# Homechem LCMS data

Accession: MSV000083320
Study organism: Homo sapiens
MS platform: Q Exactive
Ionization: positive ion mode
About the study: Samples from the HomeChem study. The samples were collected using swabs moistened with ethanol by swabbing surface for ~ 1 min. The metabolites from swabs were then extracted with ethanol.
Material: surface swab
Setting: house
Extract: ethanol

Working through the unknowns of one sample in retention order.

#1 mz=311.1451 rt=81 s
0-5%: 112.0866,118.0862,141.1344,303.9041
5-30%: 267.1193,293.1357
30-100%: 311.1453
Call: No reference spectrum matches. Tentative formulas, best first: C12H19N6O4+, score 0.40. Mass differences fit H2O to 293.1357. Low-mass fragments fit 118.0862 C5H12NO2+, 112.0866 C5H10N3+.

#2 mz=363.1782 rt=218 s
5-30%: 81.0699 [C6H9+],93.0700 [C7H9+],95.0493 [C6H7O+],95.0852 [C7H11+],97.0647 [C6H9O+],99.0440 [C5H7O2+],105.0698 [C8H9+],107.0854 [C8H11+],109.0649 [C7H9O+],109.1012 [C8H13+],111.0804 [C7H11O+],119.0854 [C9H11+],121.0647 [C8H9O+],121.1015 [C9H13+],123.0416 [C5H8NaO2+],123.0802 [C8H11O+],125.0959 [C8H13O+],133.1010 [C10H13+],135.0803 [C9H11O+],137.0960 [C9H13O+],145.1014 [C11H13+],149.0957 [C10H13O+],153.0908 [C9H13O2+],163.1116 [C11H15O+],165.0904 [C10H13O2+],166.0599,167.1062 [C10H15O2+],183.1022 [C10H15O3+],195.1007 [C11H15O3+],205.1212 [C13H17O2+],251.1254 [C12H20NaO4+],291.1211 [C14H20NaO5+ loss of C4H8O],329.1739
30-100%: 249.1096 [C12H18NaO4+],307.1517 [C15H24NaO5+ loss of C3H4O],347.1832
Call: Tentative composition C18H28NaO6+. This ion alone may not settle the call. Estimated probability 0.79.

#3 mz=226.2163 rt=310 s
0-5%: 79.0543 [C6H7+],83.0493 [C5H7O+],85.0649 [C5H9O+],85.1013 [C6H13+],99.0806 [C6H11O+],123.1166 [C9H15+],125.1322 [C9H17+],142.1226 [C8H16NO+ loss of C6H12],153.1272 [C10H17O+ loss of C4H11N],156.1381 [C9H18NO+ loss of C5H10],163.1486 [C12H19+ loss of C2H9NO],170.1539 [C10H20NO+ loss of C4H8],181.1222,184.2062 [C12H26N+ loss of C2H2O]
5-30%: 81.0701 [C6H9+],83.0857 [C6H11+],86.0600 [C4H8NO+],93.0699 [C7H9+],95.0855 [C7H11+],97.0647 [C6H9O+],97.1012 [C7H13+],100.0756 [C5H10NO+],107.0855 [C8H11+],109.1011 [C8H13+],111.0804 [C7H11O+],111.1168 [C8H15+],114.0913 [C6H12NO+],121.1012 [C9H13+],125.0961 [C8H13O+],128.1070 [C7H14NO+ loss of C7H14],135.1167,139.1115 [C9H15O+ loss of C5H13N],149.1327 [C11H17+ loss of C3H11NO],191.1794 [C14H23+ loss of H2O + NH3],209.1899 [C14H25O+ loss of NH3]
30-100%: 226.2165 [C14H28NO+ precursor]
Call: Tentative composition C14H28NO+. Estimated probability 0.85.

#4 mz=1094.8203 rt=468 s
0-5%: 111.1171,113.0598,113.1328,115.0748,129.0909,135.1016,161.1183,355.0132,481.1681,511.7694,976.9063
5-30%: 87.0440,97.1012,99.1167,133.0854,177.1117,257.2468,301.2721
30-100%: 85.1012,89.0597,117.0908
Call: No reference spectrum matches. No formula scored well. Low-mass fragments fit 117.0908 C6H13O2+, 99.1167 C7H15+, 97.1012 C7H13+, 89.0597 C4H9O2+, 87.0440 C4H7O2+, 85.1012 C6H13+. Often a marker: 89.0597 (polyethylene glycol unit); isomers are possible.
